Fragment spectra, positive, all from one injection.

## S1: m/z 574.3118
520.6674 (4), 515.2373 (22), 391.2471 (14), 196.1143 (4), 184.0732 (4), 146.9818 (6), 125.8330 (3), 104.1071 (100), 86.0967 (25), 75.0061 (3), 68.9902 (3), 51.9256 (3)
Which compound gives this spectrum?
Tentatively the lipid LPC 18:2;O2 (C26H50NO9P, [M+Na]+). Eluted at 274 s.
Peak assignments: 86.0967: C5H12N+; 104.1071: C5H14NO+; 146.9818: C2H5NaO4P+; 515.2373: C23H41NaO9P+

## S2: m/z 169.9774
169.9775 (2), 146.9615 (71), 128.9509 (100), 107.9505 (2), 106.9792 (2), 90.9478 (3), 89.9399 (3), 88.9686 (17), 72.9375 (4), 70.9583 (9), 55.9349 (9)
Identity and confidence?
Likely inorganic or metal-containing ion. Eluted at 274 s.

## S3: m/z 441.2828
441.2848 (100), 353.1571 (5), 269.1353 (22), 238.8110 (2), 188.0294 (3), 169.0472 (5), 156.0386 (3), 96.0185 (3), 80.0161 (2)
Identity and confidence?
Ranked ion formulas (unconfirmed): C22H42NaO7+ (60% of fragment height). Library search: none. Eluted at 278 s.

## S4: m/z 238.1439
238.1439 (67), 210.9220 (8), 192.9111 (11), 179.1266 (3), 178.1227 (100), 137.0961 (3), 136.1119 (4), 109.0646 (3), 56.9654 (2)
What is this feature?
Ion C13H20NO3+, likely [M+H]+ of C13H19NO3; structure open. Eluted at 280 s.
Peak assignments: 178.1227: C11H16NO+; 238.1439: C13H20NO3+ precursor

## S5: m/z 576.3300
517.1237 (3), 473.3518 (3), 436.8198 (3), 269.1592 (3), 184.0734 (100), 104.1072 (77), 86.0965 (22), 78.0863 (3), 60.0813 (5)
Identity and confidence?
Ion C28H51NO9P+, likely [M+H]+ of C28H50NO9P; structure open. Class: Glycerophospholipids. Eluted at 283 s.
Peak assignments: 60.0813: C3H10N+; 86.0965: C5H12N+; 104.1072: C5H14NO+; 184.0734: C5H15NO4P+

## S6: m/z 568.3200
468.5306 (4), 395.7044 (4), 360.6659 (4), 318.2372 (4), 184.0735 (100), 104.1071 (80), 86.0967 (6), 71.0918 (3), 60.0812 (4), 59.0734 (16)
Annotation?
Fragments with one fitting formula: 104.1071 C5H14NO+, 86.0967 C5H12N+. Ranked ion formulas (unconfirmed): C32H46N3O4S+ (80% of fragment height). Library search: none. Eluted at 283 s.

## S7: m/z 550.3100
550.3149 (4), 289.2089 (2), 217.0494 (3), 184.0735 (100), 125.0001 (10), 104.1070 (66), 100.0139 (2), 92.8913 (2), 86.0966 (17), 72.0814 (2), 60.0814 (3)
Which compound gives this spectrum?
Fragments with one fitting formula: 104.1070 C5H14NO+, 86.0966 C5H12N+. No formula scored well. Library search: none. Eluted at 287 s.

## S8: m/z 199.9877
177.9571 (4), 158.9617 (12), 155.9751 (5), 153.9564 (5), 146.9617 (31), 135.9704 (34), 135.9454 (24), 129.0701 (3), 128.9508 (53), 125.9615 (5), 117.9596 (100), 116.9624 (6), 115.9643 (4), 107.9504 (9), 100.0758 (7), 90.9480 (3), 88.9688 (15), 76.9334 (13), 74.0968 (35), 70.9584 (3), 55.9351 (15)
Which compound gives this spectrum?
Likely inorganic or metal-containing ion. Eluted at 287 s.

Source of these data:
Organism or sample type: Mus musculus
MS platform: Q Exactive
Sample metadata: material: uterus; method: C18 reverse phase, positive ESI, Q Exactive; extract: methanol-water (1:1); sex: female
Title: ABX 3D Mouse Plates 17-21
Accession: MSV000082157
